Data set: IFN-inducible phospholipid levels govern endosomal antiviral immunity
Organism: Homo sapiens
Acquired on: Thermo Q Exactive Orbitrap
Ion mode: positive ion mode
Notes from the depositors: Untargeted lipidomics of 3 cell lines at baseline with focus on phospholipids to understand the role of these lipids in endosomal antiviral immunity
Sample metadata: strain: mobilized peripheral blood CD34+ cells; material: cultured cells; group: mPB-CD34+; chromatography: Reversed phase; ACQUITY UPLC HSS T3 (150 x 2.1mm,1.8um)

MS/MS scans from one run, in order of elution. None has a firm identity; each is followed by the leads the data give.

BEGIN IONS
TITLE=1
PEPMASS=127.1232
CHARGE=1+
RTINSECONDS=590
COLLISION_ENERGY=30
56.0504 18 C3H6N+ (loss of C4H9N)
58.0660 88 C3H8N+ (loss of C4H7N)
59.0694 3
70.0659 23 C4H8N+ (loss of C3H7N)
72.0815 4 C4H10N+ (loss of C3H5N)
84.0814 2
88.1127 8 C5H14N+ (loss of C2HN)
99.0809 4
110.0968 3
125.1075 2
127.1231 100 C7H15N2+ precursor
END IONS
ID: C7H15N2+; most likely C7H14N2 as [M+H]+. No structure assigned.

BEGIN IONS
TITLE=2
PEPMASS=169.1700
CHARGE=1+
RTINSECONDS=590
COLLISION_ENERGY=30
55.0551 3 C4H7+
57.0708 3 C4H9+
70.0659 4 C4H8N+ (loss of C6H13N)
71.0863 18 C5H11+ (loss of C5H10N2)
72.0816 17 C4H10N+ (loss of C6H11N)
83.0862 7 C6H11+ (loss of C4H10N2)
84.0814 6 C5H10N+ (loss of C5H11N)
86.0971 21 C5H12N+ (loss of C5H9N)
89.0715 2
98.0970 2 C6H12N+ (loss of C4H9N)
100.1125 18 C6H14N+ (loss of C4H7N)
110.0968 8 C7H12N+ (loss of C3H9N)
111.0921 8 C6H11N2+ (loss of C4H10)
123.1170 20 C9H15+ (loss of CH6N2)
124.1203 2
141.1274 21
167.1543 3
169.1699 100 C10H21N2+ precursor
END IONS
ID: Best ion formula, uncertain: C10H21N2+.

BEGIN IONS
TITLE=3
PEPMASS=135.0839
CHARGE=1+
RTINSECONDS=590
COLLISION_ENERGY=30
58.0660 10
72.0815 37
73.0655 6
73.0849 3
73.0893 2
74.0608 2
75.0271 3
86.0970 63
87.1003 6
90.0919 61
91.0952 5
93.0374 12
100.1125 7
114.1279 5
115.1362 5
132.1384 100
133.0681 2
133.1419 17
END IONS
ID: Neutral losses: C3H6 to 93.0374. By mass alone: 73.0655 C4H9O+, 72.0815 C4H10N+. No formula scored well. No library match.

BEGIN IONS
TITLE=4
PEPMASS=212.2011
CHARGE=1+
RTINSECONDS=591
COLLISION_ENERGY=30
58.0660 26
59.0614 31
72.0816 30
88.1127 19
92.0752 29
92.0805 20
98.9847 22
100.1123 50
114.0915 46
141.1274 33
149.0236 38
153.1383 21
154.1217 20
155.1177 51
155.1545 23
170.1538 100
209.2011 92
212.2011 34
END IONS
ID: C13H26NO+; most likely C13H25NO as [M+H]+. No structure assigned.

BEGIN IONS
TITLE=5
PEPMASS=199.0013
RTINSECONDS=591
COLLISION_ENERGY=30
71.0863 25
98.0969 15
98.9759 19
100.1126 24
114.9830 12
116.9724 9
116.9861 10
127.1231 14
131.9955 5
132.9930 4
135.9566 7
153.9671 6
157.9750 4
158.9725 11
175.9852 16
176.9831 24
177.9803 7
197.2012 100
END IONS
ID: No formula scored well. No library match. The spectrum may be mixed.

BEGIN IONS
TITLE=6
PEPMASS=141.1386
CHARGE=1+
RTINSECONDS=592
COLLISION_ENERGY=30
55.0552 1
56.0504 9 C3H6N+ (loss of C5H11N)
57.0708 4 C4H9+ (loss of C4H8N2)
58.0660 47 C3H8N+ (loss of C5H9N)
59.0694 2
60.0818 2
67.0551 1
70.0660 4 C4H8N+ (loss of C4H9N)
72.0816 19 C4H10N+ (loss of C4H7N)
82.0658 1
83.0862 1
84.0815 12 C5H10N+ (loss of C3H7N)
86.0971 3 C5H12N+ (loss of C3H5N)
102.0918 1
102.1282 11 C6H16N+ (loss of C2HN)
124.1126 1
139.1230 2
141.1386 100 C8H17N2+ precursor
END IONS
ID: C8H17N2+; most likely C8H16N2 as [M+H]+. No structure assigned.

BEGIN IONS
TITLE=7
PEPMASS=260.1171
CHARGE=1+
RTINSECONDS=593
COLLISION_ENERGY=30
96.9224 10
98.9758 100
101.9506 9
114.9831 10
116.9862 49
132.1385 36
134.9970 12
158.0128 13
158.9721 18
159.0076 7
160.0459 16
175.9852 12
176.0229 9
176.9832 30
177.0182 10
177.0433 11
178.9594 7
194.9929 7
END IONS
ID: By mass alone: 132.1385 C7H18NO+. No formula scored well. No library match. The spectrum may be mixed.

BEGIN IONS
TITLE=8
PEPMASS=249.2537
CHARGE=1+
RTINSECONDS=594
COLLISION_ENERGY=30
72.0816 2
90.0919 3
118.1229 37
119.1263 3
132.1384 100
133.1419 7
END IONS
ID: By mass alone: 132.1384 C7H18NO+, 118.1229 C6H16NO+. No formula scored well. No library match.

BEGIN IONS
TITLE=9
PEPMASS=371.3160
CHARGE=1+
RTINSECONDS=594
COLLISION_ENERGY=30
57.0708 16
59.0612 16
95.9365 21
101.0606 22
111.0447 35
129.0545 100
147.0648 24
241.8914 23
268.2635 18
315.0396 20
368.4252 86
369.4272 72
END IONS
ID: Likely Di(2-ethylhexyl) adipate, CCCCC(CC)COC(=O)CCCCC(=O)OCC(CC)CCCC (C22H42O4, [M+H]+). Much of the strong signal is not assigned to this ion.

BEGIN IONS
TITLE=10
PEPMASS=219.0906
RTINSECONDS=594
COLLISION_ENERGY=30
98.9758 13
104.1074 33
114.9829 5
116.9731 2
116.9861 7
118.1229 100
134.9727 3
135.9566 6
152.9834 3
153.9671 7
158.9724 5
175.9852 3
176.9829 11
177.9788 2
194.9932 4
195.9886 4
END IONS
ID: By mass alone: 118.1229 C6H16NO+, 104.1074 C5H14NO+. No formula scored well. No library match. The spectrum may be mixed.

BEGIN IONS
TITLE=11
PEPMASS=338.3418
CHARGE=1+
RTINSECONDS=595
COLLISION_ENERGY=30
57.0707 53 C4H9+
69.0704 56 C5H9+
71.0861 50 C5H11+
81.0705 59 C6H9+
83.0862 100 C6H11+
92.0752 63
92.0805 53
97.1019 75 C7H13+
100.0762 31 C5H10NO+
107.9669 33
109.1014 46 C8H13+
111.0808 42 C7H11O+
111.1174 36 C8H15+
114.0915 38 C6H12NO+
125.0963 38 C8H13O+
149.1323 32 C11H17+
152.8958 31
338.3424 39 C22H44NO+ precursor
END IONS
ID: Tentatively the lipid FA 22:1 amide (C22H43NO, [M+H]+).

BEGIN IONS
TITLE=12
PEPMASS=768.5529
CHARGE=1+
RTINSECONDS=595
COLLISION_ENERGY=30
57.0707 9 C4H9+
67.0550 8 C5H7+
71.0862 6 C5H11+
81.0706 14 C6H9+
83.0860 6 C6H11+
86.0972 10 C5H12N+
88.1126 5 C5H14N+
92.0778 12
93.0703 5 C7H9+
95.0861 13 C7H11+
109.1017 8 C8H13+
121.1012 6 C9H13+
125.0002 7 C2H6O4P+
167.9796 12
184.0733 100 C5H15NO4P+
185.9909 5
627.5341 24
628.5389 9
END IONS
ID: Best ion formula, uncertain: C43H79NO8P+.

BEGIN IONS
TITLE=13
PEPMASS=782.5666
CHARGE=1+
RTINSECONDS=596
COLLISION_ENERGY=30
69.0708 5 C5H9+
81.0706 4 C6H9+
83.0863 5 C6H11+
85.1019 5 C6H13+
86.0971 35 C5H12N+
88.1128 4 C5H14N+
92.0762 6
95.0861 10 C7H11+
104.1075 5 C5H14NO+
146.9818 100 C2H5NaO4P+
184.0735 75
577.5175 9 C35H70NaO4+
578.5240 9
599.5007 20
600.5013 14
723.4888 6
724.4955 7
782.5657 4 C42H82NNaO8P+ precursor
END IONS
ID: C42H82NNaO8P+; most likely C42H82NO8P as [M+Na]+. No structure assigned. Class: Glycerophospholipids.

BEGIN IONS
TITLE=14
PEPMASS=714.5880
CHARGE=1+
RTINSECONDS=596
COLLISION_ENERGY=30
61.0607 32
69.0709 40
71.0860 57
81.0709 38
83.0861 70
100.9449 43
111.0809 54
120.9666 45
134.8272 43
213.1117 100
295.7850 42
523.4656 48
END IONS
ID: Best ion formula, uncertain: C41H80NO8+.

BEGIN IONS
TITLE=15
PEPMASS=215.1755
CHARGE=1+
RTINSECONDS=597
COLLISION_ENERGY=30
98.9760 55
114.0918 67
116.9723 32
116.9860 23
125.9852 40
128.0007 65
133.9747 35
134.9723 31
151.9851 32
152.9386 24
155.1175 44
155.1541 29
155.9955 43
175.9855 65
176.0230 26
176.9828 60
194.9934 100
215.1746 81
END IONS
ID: Neutral losses: C2H4O2 to 155.1541. By mass alone: 114.0918 C6H12NO+. No formula scored well. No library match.

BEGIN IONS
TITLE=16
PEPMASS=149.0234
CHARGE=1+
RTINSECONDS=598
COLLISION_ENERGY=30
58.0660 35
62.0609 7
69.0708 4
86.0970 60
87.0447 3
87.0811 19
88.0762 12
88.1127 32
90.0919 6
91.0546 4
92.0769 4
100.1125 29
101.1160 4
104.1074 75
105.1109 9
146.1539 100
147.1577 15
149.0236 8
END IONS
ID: No formula scored well. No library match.

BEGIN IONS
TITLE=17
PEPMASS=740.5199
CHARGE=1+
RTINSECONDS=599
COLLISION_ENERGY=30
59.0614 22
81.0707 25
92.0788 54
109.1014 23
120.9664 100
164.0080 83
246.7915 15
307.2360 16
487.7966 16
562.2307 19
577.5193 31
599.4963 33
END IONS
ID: Best ion formula, uncertain: C39H76NNaO8P+. This scan alone may not settle the call. Much of the strong signal is not assigned to this ion.

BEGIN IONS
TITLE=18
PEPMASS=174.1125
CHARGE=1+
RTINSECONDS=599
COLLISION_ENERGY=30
72.0451 54 C3H6NO+
72.0816 28 C4H10N+
73.0291 20 C3H5O2+
83.0862 19 C6H11+ (loss of C2H5NO3)
86.0969 35 C5H12N+ (loss of C3H4O3)
89.0715 37
92.0763 19
111.0921 34
113.0716 19
113.1076 24
114.0917 100 C6H12NO+ (loss of C2H4O2)
124.1205 42
132.1018 42 C6H14NO2+ (loss of C2H2O)
132.1384 37
135.0840 26
142.1307 33
171.1468 22
171.1580 41
END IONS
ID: C8H16NO3+; most likely C8H15NO3 as [M+H]+. No structure assigned.

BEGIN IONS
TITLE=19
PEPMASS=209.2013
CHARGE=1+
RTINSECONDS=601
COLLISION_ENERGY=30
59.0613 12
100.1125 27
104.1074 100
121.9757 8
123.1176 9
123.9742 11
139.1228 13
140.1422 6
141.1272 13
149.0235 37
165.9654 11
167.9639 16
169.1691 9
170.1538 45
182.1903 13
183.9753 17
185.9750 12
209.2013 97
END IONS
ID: Best ion formula, uncertain: C13H25N2+. The call may need more than this one scan. Much of the strong signal is not assigned to this ion.

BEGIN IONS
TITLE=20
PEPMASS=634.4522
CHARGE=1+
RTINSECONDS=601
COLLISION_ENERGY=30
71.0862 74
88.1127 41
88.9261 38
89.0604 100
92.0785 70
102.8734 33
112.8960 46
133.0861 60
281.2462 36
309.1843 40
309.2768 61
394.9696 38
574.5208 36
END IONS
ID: The ion is C33H64NO10+.

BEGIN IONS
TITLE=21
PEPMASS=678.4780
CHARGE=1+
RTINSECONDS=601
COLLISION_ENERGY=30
89.0604 100 C4H9O2+
97.8783 34
133.0861 66 C6H13O3+
183.7912 36
END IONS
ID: C35H68NO11+; most likely C35H64O11 as [M+NH4]+. No structure assigned.
Ranked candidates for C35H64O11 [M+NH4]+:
  CCCCCCCCCc1ccc(OCCOCCOCCOCCOCCOCCOCCOCCOCCOCCO)cc1 (0.47)
  something else (0.53)

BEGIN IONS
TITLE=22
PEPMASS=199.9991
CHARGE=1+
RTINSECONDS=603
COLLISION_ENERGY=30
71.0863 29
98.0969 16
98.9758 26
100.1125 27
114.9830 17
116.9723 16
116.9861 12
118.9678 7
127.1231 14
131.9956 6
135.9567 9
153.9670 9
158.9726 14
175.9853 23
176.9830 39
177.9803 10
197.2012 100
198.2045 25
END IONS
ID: No formula scored well. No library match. The spectrum may be mixed.

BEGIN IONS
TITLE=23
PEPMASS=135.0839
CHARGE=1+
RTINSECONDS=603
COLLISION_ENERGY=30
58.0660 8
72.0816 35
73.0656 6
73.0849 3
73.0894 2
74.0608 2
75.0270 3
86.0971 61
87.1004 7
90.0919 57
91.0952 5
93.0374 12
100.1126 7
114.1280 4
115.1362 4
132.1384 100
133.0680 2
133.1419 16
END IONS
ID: Neutral losses: C3H6 to 93.0374. By mass alone: 73.0656 C4H9O+, 72.0816 C4H10N+. No formula scored well. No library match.

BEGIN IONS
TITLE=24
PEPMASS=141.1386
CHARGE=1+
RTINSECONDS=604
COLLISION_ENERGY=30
55.0552 1
56.0504 10 C3H6N+ (loss of C5H11N)
57.0708 3 C4H9+ (loss of C4H8N2)
58.0660 48 C3H8N+ (loss of C5H9N)
59.0695 2
60.0817 1
67.0551 1
70.0659 4 C4H8N+ (loss of C4H9N)
72.0816 18 C4H10N+ (loss of C4H7N)
83.0498 1
84.0814 12 C5H10N+ (loss of C3H7N)
86.0971 2 C5H12N+ (loss of C3H5N)
102.1282 11 C6H16N+ (loss of C2HN)
124.1121 1
139.1229 2
141.1386 100 C8H17N2+ precursor
END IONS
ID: C8H17N2+; most likely C8H16N2 as [M+H]+. No structure assigned.

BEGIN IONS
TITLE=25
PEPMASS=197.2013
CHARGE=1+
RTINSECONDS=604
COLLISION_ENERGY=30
71.0863 24 C5H11+
83.0863 2 C6H11+
98.0969 15 C6H12N+ (loss of C6H13N)
98.9759 10
100.1126 23 C6H14N+ (loss of C6H11N)
114.9830 7
116.9724 7
116.9861 6
127.1231 13 C7H15N2+ (loss of C5H10)
131.9956 3
135.9565 3
153.9671 3
155.1544 3 C9H19N2+ (loss of C3H6)
157.9749 4
158.9726 8
175.9852 13
176.9830 15
197.2012 100 C12H25N2+ precursor
END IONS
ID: Best ion formula, uncertain: C12H25N2+. The call may need more than this one scan.
